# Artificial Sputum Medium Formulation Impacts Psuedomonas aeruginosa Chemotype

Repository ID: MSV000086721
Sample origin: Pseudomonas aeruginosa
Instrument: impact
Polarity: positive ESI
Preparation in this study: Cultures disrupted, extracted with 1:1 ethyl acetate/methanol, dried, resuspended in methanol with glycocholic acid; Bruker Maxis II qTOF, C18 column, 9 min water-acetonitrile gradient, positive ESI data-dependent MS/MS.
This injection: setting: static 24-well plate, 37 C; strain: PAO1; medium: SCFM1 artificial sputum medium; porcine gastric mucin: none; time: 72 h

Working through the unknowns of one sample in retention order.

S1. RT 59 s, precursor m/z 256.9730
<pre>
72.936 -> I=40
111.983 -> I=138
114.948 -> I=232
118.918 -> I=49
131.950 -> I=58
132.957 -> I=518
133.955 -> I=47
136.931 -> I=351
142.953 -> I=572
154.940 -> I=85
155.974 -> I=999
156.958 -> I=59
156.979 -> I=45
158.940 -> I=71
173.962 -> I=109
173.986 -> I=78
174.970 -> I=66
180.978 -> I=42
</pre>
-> Reads as inorganic or metal-containing ion. Confidence 0.80.

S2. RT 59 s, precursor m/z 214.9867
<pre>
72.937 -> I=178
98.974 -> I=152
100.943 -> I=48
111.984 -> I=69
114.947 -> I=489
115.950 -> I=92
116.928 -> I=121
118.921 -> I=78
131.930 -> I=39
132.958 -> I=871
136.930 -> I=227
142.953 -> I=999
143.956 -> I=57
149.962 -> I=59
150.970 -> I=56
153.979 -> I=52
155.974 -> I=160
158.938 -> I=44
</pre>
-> Reads as inorganic or metal-containing ion. Confidence 0.80.

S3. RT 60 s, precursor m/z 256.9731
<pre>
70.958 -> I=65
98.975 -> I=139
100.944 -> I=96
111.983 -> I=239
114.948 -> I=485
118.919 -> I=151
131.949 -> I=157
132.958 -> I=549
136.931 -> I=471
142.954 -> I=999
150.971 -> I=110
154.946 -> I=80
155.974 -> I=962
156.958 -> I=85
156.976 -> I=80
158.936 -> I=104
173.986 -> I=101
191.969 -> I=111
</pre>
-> Reads as inorganic or metal-containing ion. Confidence 0.80.

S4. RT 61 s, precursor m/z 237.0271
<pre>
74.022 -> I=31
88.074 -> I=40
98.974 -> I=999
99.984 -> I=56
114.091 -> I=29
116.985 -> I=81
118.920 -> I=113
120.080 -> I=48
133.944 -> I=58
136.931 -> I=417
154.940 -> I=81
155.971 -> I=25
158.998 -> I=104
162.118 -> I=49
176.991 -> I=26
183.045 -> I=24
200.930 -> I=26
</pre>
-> Reads as inorganic or metal-containing ion. Confidence 0.80.

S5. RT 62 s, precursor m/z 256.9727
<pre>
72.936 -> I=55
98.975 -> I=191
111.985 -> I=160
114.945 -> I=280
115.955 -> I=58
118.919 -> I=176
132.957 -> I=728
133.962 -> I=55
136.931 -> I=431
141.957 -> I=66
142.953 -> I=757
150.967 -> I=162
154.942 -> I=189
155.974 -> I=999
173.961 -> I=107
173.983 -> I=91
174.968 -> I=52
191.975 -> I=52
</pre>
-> Reads as inorganic or metal-containing ion. Confidence 0.80.

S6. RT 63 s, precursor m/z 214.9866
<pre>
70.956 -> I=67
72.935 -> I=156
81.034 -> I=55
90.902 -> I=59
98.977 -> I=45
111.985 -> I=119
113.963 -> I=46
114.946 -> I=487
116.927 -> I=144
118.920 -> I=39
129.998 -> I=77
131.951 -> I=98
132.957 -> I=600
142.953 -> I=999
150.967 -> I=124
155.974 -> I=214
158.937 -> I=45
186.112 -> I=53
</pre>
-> Reads as inorganic or metal-containing ion. Confidence 0.80.

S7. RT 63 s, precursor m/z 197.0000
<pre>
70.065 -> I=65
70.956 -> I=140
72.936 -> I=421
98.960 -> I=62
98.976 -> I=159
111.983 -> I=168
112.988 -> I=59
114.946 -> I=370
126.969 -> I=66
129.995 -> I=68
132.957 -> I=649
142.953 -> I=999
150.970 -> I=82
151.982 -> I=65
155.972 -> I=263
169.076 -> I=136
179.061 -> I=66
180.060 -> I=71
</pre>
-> Reads as inorganic or metal-containing ion. Confidence 0.80.

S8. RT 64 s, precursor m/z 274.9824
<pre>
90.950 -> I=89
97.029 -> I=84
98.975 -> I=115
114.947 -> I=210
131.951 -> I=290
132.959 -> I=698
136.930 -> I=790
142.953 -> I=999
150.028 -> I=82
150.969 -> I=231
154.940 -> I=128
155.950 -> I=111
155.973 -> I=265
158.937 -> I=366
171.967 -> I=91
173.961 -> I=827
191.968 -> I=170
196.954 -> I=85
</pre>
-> Reads as inorganic or metal-containing ion. Confidence 0.80.

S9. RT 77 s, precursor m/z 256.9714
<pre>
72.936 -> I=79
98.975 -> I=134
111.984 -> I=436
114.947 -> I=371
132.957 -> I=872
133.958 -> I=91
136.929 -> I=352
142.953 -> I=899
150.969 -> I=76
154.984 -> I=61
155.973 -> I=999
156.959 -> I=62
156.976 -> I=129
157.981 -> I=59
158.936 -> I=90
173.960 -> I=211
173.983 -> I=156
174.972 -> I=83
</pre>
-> Reads as inorganic or metal-containing ion. Confidence 0.80.

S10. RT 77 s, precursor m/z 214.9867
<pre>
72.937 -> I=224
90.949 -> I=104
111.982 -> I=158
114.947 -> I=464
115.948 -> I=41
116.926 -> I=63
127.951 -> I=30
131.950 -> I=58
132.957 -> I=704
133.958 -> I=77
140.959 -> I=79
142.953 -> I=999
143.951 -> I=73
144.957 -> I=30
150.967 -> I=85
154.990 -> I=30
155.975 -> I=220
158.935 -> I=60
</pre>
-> Reads as inorganic or metal-containing ion. Confidence 0.80.

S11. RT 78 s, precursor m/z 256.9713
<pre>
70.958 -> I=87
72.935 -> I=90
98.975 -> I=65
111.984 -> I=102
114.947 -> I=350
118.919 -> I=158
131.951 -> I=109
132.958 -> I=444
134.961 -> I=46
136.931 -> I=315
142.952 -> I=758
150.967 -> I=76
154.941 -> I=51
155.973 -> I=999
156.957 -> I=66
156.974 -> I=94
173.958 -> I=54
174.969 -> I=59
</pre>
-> Reads as inorganic or metal-containing ion. Confidence 0.80.

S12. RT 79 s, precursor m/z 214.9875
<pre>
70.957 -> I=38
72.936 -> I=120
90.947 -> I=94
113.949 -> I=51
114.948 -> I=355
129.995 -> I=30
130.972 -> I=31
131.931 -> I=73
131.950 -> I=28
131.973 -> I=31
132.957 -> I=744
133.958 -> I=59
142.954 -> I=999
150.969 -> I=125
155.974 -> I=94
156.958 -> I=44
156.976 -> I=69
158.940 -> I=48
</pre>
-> Reads as inorganic or metal-containing ion. Confidence 0.80.

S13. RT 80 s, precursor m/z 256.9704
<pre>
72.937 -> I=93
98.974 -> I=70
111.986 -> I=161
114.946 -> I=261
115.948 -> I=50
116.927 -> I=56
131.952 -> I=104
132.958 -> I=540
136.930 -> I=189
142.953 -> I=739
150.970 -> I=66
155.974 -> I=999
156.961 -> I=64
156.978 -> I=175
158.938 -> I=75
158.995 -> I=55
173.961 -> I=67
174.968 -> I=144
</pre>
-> Reads as inorganic or metal-containing ion. Confidence 0.80.

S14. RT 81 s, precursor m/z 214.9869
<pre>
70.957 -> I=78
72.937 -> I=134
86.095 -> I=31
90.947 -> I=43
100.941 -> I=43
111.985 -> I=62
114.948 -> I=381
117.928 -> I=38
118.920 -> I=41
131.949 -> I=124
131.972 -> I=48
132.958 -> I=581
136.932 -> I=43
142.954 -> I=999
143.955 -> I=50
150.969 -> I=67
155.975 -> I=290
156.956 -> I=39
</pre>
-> Reads as inorganic or metal-containing ion. Confidence 0.80.

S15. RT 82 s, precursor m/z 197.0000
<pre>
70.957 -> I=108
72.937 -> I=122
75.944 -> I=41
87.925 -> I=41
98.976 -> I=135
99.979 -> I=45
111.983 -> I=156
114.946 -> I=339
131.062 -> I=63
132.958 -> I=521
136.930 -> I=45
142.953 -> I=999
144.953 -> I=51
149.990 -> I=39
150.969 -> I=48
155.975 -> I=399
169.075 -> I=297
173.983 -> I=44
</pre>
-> Reads as inorganic or metal-containing ion. Confidence 0.80.

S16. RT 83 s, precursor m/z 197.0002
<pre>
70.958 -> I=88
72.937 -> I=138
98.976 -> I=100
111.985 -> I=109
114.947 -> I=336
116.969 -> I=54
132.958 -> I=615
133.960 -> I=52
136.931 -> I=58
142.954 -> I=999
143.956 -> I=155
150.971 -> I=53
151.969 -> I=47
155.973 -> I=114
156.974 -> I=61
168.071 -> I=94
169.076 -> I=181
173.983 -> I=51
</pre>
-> Reads as inorganic or metal-containing ion. Confidence 0.80.

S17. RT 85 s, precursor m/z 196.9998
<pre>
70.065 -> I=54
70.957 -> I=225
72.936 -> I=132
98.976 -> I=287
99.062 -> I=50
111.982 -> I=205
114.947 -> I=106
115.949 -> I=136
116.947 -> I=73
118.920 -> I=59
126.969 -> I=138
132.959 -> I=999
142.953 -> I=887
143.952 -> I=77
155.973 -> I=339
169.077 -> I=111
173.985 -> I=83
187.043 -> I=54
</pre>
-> Reads as inorganic or metal-containing ion. Confidence 0.80.

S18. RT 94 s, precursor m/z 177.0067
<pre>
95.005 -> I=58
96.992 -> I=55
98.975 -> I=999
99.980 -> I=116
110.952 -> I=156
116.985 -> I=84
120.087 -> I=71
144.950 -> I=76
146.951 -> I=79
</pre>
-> Reads as inorganic or metal-containing ion. A better scan would help confirm this. Confidence 0.74.

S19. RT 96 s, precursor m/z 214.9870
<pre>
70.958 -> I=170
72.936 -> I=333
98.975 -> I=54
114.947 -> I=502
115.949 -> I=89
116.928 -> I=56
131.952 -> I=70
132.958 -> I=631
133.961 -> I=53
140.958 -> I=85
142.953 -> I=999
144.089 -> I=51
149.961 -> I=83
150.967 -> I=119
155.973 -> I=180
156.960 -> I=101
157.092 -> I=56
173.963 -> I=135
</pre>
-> Reads as inorganic or metal-containing ion. Confidence 0.80.

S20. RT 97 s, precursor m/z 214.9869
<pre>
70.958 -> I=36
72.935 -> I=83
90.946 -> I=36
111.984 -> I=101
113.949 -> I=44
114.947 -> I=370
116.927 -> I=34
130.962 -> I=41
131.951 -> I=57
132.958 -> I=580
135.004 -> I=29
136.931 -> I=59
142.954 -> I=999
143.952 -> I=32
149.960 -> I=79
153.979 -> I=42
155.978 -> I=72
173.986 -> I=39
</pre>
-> Reads as inorganic or metal-containing ion. Confidence 0.80.

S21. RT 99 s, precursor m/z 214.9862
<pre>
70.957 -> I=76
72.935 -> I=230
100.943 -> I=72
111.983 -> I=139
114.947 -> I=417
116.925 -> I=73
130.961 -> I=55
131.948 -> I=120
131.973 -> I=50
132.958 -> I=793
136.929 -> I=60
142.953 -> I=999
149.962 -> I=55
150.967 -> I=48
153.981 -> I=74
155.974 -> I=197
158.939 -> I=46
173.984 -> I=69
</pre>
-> Reads as inorganic or metal-containing ion. Confidence 0.80.

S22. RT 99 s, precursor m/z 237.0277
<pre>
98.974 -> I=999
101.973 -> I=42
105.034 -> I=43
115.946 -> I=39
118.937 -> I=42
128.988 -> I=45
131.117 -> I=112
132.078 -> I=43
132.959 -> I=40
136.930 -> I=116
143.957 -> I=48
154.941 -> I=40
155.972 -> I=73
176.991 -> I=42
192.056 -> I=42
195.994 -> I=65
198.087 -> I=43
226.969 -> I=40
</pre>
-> Reads as inorganic or metal-containing ion. Confidence 0.80.

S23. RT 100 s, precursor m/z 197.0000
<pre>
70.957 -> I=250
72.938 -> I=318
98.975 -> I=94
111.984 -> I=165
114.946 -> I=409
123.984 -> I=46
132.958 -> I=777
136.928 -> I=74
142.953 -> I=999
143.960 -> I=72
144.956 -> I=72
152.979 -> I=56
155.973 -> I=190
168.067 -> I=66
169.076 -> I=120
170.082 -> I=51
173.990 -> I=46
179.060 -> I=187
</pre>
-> Reads as inorganic or metal-containing ion. Confidence 0.80.

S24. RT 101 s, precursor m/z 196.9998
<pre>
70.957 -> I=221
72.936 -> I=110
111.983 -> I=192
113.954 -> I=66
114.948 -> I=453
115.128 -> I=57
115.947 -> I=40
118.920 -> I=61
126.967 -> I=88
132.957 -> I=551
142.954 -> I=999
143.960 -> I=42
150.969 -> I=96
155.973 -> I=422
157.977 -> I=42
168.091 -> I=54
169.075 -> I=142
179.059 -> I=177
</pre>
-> Reads as inorganic or metal-containing ion. Confidence 0.80.

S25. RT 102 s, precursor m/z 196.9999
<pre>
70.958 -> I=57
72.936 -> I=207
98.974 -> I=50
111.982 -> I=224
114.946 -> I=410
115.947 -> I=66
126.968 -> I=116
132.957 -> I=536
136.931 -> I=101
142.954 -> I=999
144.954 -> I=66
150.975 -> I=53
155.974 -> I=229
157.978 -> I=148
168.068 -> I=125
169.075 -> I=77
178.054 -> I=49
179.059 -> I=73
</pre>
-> Reads as inorganic or metal-containing ion. Confidence 0.80.
